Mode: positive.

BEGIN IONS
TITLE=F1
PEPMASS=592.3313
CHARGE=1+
55.0547 10 C4H7+
59.0496 26 C3H7O+
67.0546 11 C5H7+
81.0700 11 C6H9+
83.0857 11 C6H11+
93.0699 10 C7H9+
97.1012 26 C7H13+
107.0855 19 C8H11+
109.1013 13 C8H13+
125.0960 44 C8H13O+
153.0907 10 C9H13O2+
189.1123 36 C9H17O4+
213.1116 12 C11H17O4+
227.1280 100 C12H19O4+
245.1376 22 C12H21O5+
387.1988 12
399.2381 26 C21H35O7+
415.2306 10
END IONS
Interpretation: Tentative composition C28H50NO12+. tR 217 s.

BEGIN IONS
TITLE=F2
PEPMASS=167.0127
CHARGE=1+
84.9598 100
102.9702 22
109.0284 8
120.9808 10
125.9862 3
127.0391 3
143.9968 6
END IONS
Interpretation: Likely calcium adduct ion: CaC5H7N2O2+. Estimated probability 0.61. tR 217 s.

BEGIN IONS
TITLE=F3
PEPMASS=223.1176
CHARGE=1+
71.0858 3
73.0287 100 C3H5O2+
73.0650 3
81.0701 5 C6H9+
89.0597 56 C4H9O2+
95.0855 5 C7H11+
99.0803 3
107.0705 4
113.9637 4
133.0860 19 C6H13O3+ (loss of C3H6O3)
141.9586 3
149.0238 3
155.9747 6
159.9696 4
195.1227 9 C8H19O5+ (loss of CO)
200.9724 5
END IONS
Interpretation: [M+H]+ of C9H18O6; a weak lead is 2-[2-[2-(2-hydroxyethoxy)ethoxy]ethoxy]ethyl formate, O=COCCOCCOCCOCCO or something close to it. Estimated probability 0.52. tR 217 s.
Candidates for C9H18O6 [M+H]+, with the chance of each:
- 2-[2-[2-(2-hydroxyethoxy)ethoxy]ethoxy]ethyl formate, O=COCCOCCOCCOCCO (0.43)
- something else (0.57)

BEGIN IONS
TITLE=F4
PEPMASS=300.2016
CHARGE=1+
67.0545 6 C5H7+
81.0701 10 C6H9+
83.0856 8 C6H11+
87.0442 7 C4H7O2+
89.0598 100 C4H9O2+ from *CCOCCO
93.0699 8 C7H9+
95.0856 9 C7H11+
97.1012 6 C7H13+
99.0805 6 C6H11O+
107.0854 8 C8H11+
109.1012 8 C8H13+
121.1012 11 C9H13+
125.0961 5 C8H13O+
133.0860 53 C6H13O3+ from *CCOCCOCCO
139.1117 11 C9H15O+
177.1124 13
249.1846 12
283.1734 36
END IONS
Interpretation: [M+NH4]+ of C12H26O7, probably Hexaethylene glycol, OCCOCCOCCOCCOCCOCCO. Class: Organooxygen compounds. Estimated probability 0.86. tR 218 s.
Candidates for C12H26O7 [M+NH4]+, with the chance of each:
- Hexaethylene glycol, OCCOCCOCCOCCOCCOCCO (0.86)
- something else (0.14)

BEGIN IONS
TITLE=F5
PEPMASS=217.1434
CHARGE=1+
55.0547 14 C4H7+
67.0545 7 C5H7+
69.0338 5 C4H5O+
69.0701 4
79.0544 7 C6H7+
81.0700 5 C6H9+
83.0856 20 C6H11+
93.0699 7 C7H9+
97.1012 74 C7H13+
107.0855 30 C8H11+
125.0961 100 C8H13O+ (loss of C3H8O3)
126.0994 3
135.0803 22 C9H11O+ (loss of C2H10O3)
153.0910 19 C9H13O2+ (loss of C2H8O2)
157.1223 8 C9H17O2+ from *CCCCCCCC(=O)OC
171.1015 4
185.1169 3
203.1277 49 C10H19O4+ (loss of CH2)
END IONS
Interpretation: [M+H]+ of C11H20O4, probably Dimethyl azelate, COC(=O)CCCCCCCC(=O)OC. Class: Fatty Acyls. Estimated probability 0.71. tR 218 s.
Candidates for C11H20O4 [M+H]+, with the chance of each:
- Dimethyl azelate, COC(=O)CCCCCCCC(=O)OC (0.71)
- 10-Methoxy-10-oxodecanoic acid, COC(=O)CCCCCCCCC(=O)O (0.04)
- something else (0.25)

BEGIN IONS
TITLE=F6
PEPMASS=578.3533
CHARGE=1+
55.0547 28 C4H7+
59.0496 71 C3H7O+
83.0857 63 C6H11+
97.1012 57 C7H13+
107.0856 23 C8H11+
111.0805 31 C7H11O+
125.0962 100 C8H13O+
175.0965 53 C8H15O4+
189.1122 81 C9H17O4+
213.1122 50 C11H17O4+
227.1280 91 C12H19O4+
245.1378 35 C12H21O5+
355.2117 41 C19H31O6+
369.2270 24 C20H33O6+
373.2224 45 C19H33O7+
387.2381 36 C20H35O7+
401.2171 36 C20H33O8+
543.3148 21 C28H47O10+ (loss of H2O + NH3)
END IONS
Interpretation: Tentative composition C28H52NO11+. tR 218 s.

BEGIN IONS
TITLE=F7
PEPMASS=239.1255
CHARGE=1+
59.0496 5 C3H7O+
67.0545 5 C5H7+
69.0702 5 C5H9+
73.0287 8 C3H5O2+
81.0701 6 C6H9+
89.0598 100 C4H9O2+
95.0856 8 C7H11+
105.0336 9 C7H5O+
107.0492 6 C7H7O+
109.0285 14 C6H5O2+
133.0860 38 C6H13O3+
133.1007 6 C10H13+
161.0962 10 C11H13O+ (loss of H7NaO3)
163.0754 8
189.0910 12
195.1229 6
225.1123 11
239.1260 29 C11H20NaO4+ precursor
END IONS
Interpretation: C11H20NaO4+; most likely C11H20O4 as [M+Na]+. No structure assigned. Estimated probability 0.74. tR 219 s.
Candidates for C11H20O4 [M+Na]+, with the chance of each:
- Undecanedioic acid, O=C(O)CCCCCCCCCC(=O)O (0.13)
- something else (0.87)

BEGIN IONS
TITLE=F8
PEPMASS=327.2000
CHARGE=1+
71.0494 5 C4H7O+
73.0287 8 C3H5O2+
81.0700 6 C6H9+
87.0441 4 C4H7O2+
89.0598 100 C4H9O2+ from *CCOCCO
91.0543 5 C7H7+
93.0699 28 C7H9+
95.0855 7 C7H11+
98.9842 5
99.0441 13 C5H7O2+
107.0855 5 C8H11+
111.0804 7 C7H11O+
121.1013 4 C9H13+
125.0961 5 C8H13O+
133.0860 51 C6H13O3+ from *CCOCCOCCO
177.1123 9 C8H17O4+ from *CCOCCOCCOCCO
283.1746 7 C12H27O7+ (loss of C2H4O)
327.2013 4 C14H31O8+ precursor
END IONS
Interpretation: [M+H]+ of C14H30O8, probably heptaethylene glycol, OCCOCCOCCOCCOCCOCCOCCO. Estimated probability 0.82. tR 219 s.
Candidates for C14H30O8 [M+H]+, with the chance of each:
- heptaethylene glycol, OCCOCCOCCOCCOCCOCCOCCO (0.82)
- something else (0.18)

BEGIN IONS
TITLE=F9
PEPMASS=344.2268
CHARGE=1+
67.0546 4 C5H7+
71.0494 5 C4H7O+
81.0701 7 C6H9+
85.0284 5 C4H5O2+
87.0441 5 C4H7O2+
89.0597 100 C4H9O2+
93.0700 5 C7H9+
95.0856 9 C7H11+
99.0440 11 C5H7O2+
107.0854 6 C8H11+
109.1011 7 C8H13+
121.1011 8 C9H13+
125.0960 7 C8H13O+
133.0859 64 C6H13O3+
139.1116 5 C9H15O+
177.1121 15 C8H17O4+
309.2070 5
327.2012 27 C14H31O8+ (loss of NH3)
END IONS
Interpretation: [M+NH4]+ of C14H30O8; best candidate, uncertain: heptaethylene glycol, OCCOCCOCCOCCOCCOCCOCCO. Estimated probability 0.63. tR 220 s.
Candidates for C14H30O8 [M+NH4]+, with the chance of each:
- heptaethylene glycol, OCCOCCOCCOCCOCCOCCOCCO (0.63)
- something else (0.37)

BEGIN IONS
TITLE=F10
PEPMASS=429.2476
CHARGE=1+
55.0547 20 C4H7+
59.0496 9 C3H7O+
67.0546 11 C5H7+
81.0701 13 C6H9+
83.0857 21 C6H11+
93.0699 13 C7H9+
95.0854 9 C7H11+
97.1012 69 C7H13+
99.0440 13 C5H7O2+
107.0855 30 C8H11+
125.0961 100 C8H13O+
135.0805 16 C9H11O+
143.1068 8 C8H15O2+
153.0910 12 C9H13O2+
189.1121 33 C9H17O4+
203.1277 19 C10H19O4+
227.1279 29 C12H19O4+
429.2485 26 C22H37O8+ precursor
END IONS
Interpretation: C22H37O8+; most likely C22H36O8 as [M+H]+. No structure assigned. Estimated probability 0.79. tR 221 s.

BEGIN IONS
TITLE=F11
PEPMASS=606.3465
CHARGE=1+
55.0547 12 C4H7+
83.0856 32 C6H11+
97.1012 35 C7H13+
107.0855 11 C8H11+
111.0805 16 C7H11O+
125.0961 58 C8H13O+
153.0911 16 C9H13O2+
157.0860 13 C8H13O3+
171.1016 13 C9H15O3+
175.0966 23 C8H15O4+
189.1121 47 C9H17O4+
213.1122 50 C11H17O4+
227.1279 100 C12H19O4+
245.1381 12 C12H21O5+
383.2067 34 C20H31O7+
397.2220 17 C21H33O7+
401.2172 44 C20H33O8+
415.2328 21 C21H35O8+
END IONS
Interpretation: Tentative composition C29H52NO12+. tR 222 s.

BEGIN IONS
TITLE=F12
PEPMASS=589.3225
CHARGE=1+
55.0547 17 C4H7+
59.0496 15 C3H7O+
83.0856 41 C6H11+
97.1012 46 C7H13+
107.0855 19 C8H11+
111.0804 21 C7H11O+
125.0961 68 C8H13O+
153.0911 24 C9H13O2+
171.1016 13 C9H15O3+
175.0966 24 C8H15O4+
189.1121 55 C9H17O4+
213.1121 44 C11H17O4+
227.1279 100 C12H19O4+
245.1380 14 C12H21O5+
383.2065 29 C20H31O7+
397.2217 16 C21H33O7+
401.2174 39 C20H33O8+
415.2330 19 C21H35O8+
END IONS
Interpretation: Tentative composition C29H49O12+. tR 222 s.

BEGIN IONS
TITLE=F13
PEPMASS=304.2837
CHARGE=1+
56.0500 5 C3H6N+
57.0703 5 C4H9+
69.0701 5 C5H9+
71.0858 5 C5H11+
74.0602 8 C3H8NO+
81.0700 6 C6H9+
83.0857 5 C6H11+
88.0757 8 C4H10NO+
89.0599 5
95.0856 7 C7H11+
97.1011 5 C7H13+
111.0441 8
115.0754 6 C6H11O2+
122.0811 8 C4H12NO3+
155.0704 6
187.0964 14
256.2633 36 C16H34NO+ (loss of CH4O2)
304.2835 100 C17H38NO3+ precursor
END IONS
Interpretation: Tentative composition C17H38NO3+. This scan alone may not settle the call. Estimated probability 0.71. tR 223 s.
Candidates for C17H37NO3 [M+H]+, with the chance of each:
- N,N-bis(2-hydroxyethyl)tridecan-1-amine oxide, CCCCCCCCCCCCC[N+]([O-])(CCO)CCO (0.33)
- something else (0.67)

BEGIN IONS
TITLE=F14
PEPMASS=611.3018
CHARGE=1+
59.0496 48 C3H7O+
81.0701 24 C6H9+
83.0494 24 C5H7O+
83.0858 26 C6H11+
89.0598 28 C4H9O2+
93.0700 24 C7H9+
95.0856 23 C7H11+
99.0442 26 C5H7O2+
107.0856 35 C8H11+
109.0650 29 C7H9O+
109.1014 26 C8H13+
119.0855 27 C9H11+
125.0961 49 C8H13O+
135.0806 23 C9H11O+
211.0942 34 C9H16NaO4+
227.1271 30 C12H19O4+
423.2003 24
611.3024 100 C29H48NaO12+ precursor
END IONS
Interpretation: Tentative composition C29H48NaO12+. tR 224 s.

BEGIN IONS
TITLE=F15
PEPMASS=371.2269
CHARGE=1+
73.0287 6 C3H5O2+
87.0441 5 C4H7O2+
89.0598 100 C4H9O2+ from *CCOCCO
133.0860 50 C6H13O3+ from *CCOCCOCCO
177.1124 11 C8H17O4+ from *CCOCCOCCOCCO
327.2012 3
END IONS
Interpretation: [M+H]+ of C16H34O9, probably Octaethylene glycol, OCCOCCOCCOCCOCCOCCOCCOCCO. Class: Organooxygen compounds. Estimated probability 0.72. tR 226 s.
Candidates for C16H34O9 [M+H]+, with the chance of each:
- Octaethylene glycol, OCCOCCOCCOCCOCCOCCOCCOCCO (0.72)
- something else (0.28)

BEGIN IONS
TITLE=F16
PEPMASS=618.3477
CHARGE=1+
55.0548 14 C4H7+
59.0496 20 C3H7O+
71.0495 15 C4H7O+
81.0700 18 C6H9+
93.0698 13 C7H9+
95.0855 22 C7H11+
97.1012 24 C7H13+
99.0440 29 C5H7O2+
107.0857 17 C8H11+
123.0805 47 C8H11O+
125.0962 53 C8H13O+
153.0912 24 C9H13O2+
187.0966 13 C9H15O4+
189.1120 32 C9H17O4+
227.1279 100 C12H19O4+
397.2229 28 C21H33O7+
413.2170 42 C21H33O8+
583.3115 20 C30H47O11+ (loss of H2O + NH3)
END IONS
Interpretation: Tentative composition C30H52NO12+. Another ion of the same compound would help confirm this. Estimated probability 0.77. tR 226 s.

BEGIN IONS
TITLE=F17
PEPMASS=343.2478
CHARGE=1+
67.0546 41 C5H7+
71.0858 42 C5H11+
81.0701 25 C6H9+
83.0857 28 C6H11+
89.0598 43
95.0855 34 C7H11+
97.1012 25 C7H13+
99.0804 34 C6H11O+
109.1012 89 C8H13+
125.0962 31 C8H13O+
133.0860 29
139.1117 39 C9H15O+
155.1067 50 C9H15O2+
157.1224 32 C9H17O2+
173.1174 100 C9H17O3+
193.1224 45
275.2004 30 C18H27O2+ (loss of CH8O3)
293.2107 79 C18H29O3+ (loss of CH6O2)
END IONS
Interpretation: A weak lead: FA 18:2;O3 methyl ester, C19H34O5, [M+H]+. Estimated probability 0.51. tR 228 s.

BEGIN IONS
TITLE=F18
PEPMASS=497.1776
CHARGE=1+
81.0700 8 C6H9+
93.0699 8 C7H9+
95.0856 11 C7H11+
99.0439 11 C5H7O2+
107.0856 13 C8H11+
109.0649 7 C7H9O+
109.1012 8 C8H13+
119.0859 8 C9H11+
123.0805 9 C8H11O+
125.0961 9 C8H13O+
129.0523 26 C4H10NaO3+
133.1012 7 C10H13+
145.1012 6 C11H13+
149.0963 6 C10H13O+
183.1017 6 C10H15O3+
277.0677 21 C12H14NaO6+
375.1422 13
497.1786 100 C25H30NaO9+ precursor
END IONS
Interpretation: Tentative composition C25H30NaO9+. Estimated probability 0.74. tR 229 s.

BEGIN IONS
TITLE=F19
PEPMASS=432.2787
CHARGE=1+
87.0441 6 C4H7O2+
89.0598 100 C4H9O2+ from *CCOCCO
107.0855 5 C8H11+
119.0855 21 C9H11+
133.0649 14 C9H9O+
133.0859 63 C6H13O3+ from *CCOCCOCCO
135.0804 8 C9H11O+
177.1124 17 C8H17O4+ from *CCOCCOCCOCCO
245.1382 3
415.2535 11 C18H39O10+ (loss of NH3)
END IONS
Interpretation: [M+NH4]+ of C18H38O10, probably Nonaethylene glycol, OCCOCCOCCOCCOCCOCCOCCOCCOCCO. Estimated probability 0.84. tR 229 s.
Candidates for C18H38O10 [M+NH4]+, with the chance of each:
- Nonaethylene glycol, OCCOCCOCCOCCOCCOCCOCCOCCOCCO (0.84)
- something else (0.16)

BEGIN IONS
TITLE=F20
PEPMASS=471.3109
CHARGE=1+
73.0288 51 C3H5O2+
81.0701 71 C6H9+
93.0698 70 C7H9+
95.0855 70 C7H11+
101.0710 71
107.0856 100 C8H11+
109.1012 69 C8H13+
119.0857 69 C9H11+
121.1013 70 C9H13+
123.0806 47 C8H11O+
125.0962 51 C8H13O+
133.1011 61 C10H13+
135.1169 43 C10H15+
145.1011 44 C11H13+
147.1169 61 C11H15+
163.0753 88 C10H11O2+
173.1326 65 C13H17+
187.1487 52 C14H19+
END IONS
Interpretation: Tentative composition C29H43O5+. This spectrum alone may not be enough to confirm it. Estimated probability 0.54. tR 229 s.

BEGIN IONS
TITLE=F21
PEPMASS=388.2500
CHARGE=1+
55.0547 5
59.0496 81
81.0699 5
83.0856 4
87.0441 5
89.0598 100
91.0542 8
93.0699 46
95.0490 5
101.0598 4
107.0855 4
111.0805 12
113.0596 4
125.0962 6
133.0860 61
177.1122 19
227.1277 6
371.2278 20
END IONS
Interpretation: Fragments with one fitting formula: 133.0860 C6H13O3+, 125.0962 C8H13O+, 111.0805 C7H11O+, 95.0490 C6H7O+, 93.0699 C7H9+, 91.0542 C7H7+, 89.0598 C4H9O2+, 59.0496 C3H7O+, 55.0547 C4H7+. Formula candidates: C20H38NO4S+, score 0.41. tR 230 s.

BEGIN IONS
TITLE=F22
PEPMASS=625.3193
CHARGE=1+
81.0701 14 C6H9+
93.0700 9 C7H9+
95.0855 13 C7H11+
97.1010 20 C7H13+
99.0443 12 C5H7O2+
107.0854 22 C8H11+
109.1015 13 C8H13+
119.0855 11 C9H11+
123.0807 12 C8H11O+
125.0958 36 C8H13O+
135.0807 13 C9H11O+
143.1066 10 C8H15O2+
153.0912 12 C9H13O2+
189.1119 19 C9H17O4+
211.0942 64 C9H16NaO4+
227.1272 36 C12H19O4+
437.2138 49 C21H34NaO8+
625.3188 100 C30H50NaO12+ precursor
END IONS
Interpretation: Tentative composition C30H50NaO12+. tR 231 s.

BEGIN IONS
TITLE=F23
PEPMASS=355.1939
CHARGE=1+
71.0858 5 C5H11+
73.0287 88 C3H5O2+
81.0701 8 C6H9+
87.0442 4
89.0598 100 C4H9O2+
93.0699 11 C7H9+
95.0856 8 C7H11+
99.0804 5 C6H11O+
107.0857 12 C8H11+
109.1011 7 C8H13+
111.0806 4
119.0856 6 C9H11+
121.1012 7 C9H13+
125.0960 5 C8H13O+
133.0860 53 C6H13O3+
135.1168 4 C10H15+
167.1068 9 C10H15O2+
177.1126 11 C8H17O4+
END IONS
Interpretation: C15H31O9+; most likely C15H30O9 as [M+H]+. No structure assigned. Estimated probability 0.86. tR 232 s.
Candidates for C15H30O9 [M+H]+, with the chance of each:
- O=COCCOCCOCCOCCOCCOCCOCCO (in silico) (0.13)
- O=C(O)CCOCCOCCOCCOCCOCCOCCO (0.07)
- something else (0.80)

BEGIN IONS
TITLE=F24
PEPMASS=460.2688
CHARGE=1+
69.0338 4
73.0287 7 C3H5O2+
89.0598 29
107.0856 5 C8H11+
119.0856 100 C9H11+
120.0889 5
133.0860 15
135.0805 23 C9H11O+
415.2119 3
END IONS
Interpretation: Tentative composition C26H38NO6+. Another ion of the same compound would help confirm this. Estimated probability 0.62. tR 232 s.

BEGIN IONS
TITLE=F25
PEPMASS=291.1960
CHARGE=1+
57.0704 52 C4H9+
67.0546 26 C5H7+
69.0702 26 C5H9+
79.0545 22 C6H7+
81.0701 35 C6H9+
85.0649 54 C5H9O+
93.0700 35 C7H9+
95.0856 30 C7H11+
107.0856 34 C8H11+
109.1013 27 C8H13+
119.0857 28 C9H11+
121.1013 46 C9H13+
135.1170 24 C10H15+
163.1118 24 C11H15O+
207.1378 29 C13H19O2+ (loss of C5H8O)
259.1726 78
273.1845 40 C18H25O2+ (loss of H2O)
291.1949 100 C18H27O3+ precursor
END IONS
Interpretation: Composition C18H27O3+; not identified further. Estimated probability 0.99. tR 233 s.

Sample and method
Source given for the study: environmental samples
Acquired on: Q Exactive
Study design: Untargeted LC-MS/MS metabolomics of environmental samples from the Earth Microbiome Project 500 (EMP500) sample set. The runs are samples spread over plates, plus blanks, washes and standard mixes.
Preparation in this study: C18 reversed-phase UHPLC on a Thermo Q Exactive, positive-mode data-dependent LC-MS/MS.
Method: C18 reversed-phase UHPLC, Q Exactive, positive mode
Study: EMP 500 Metabolomics
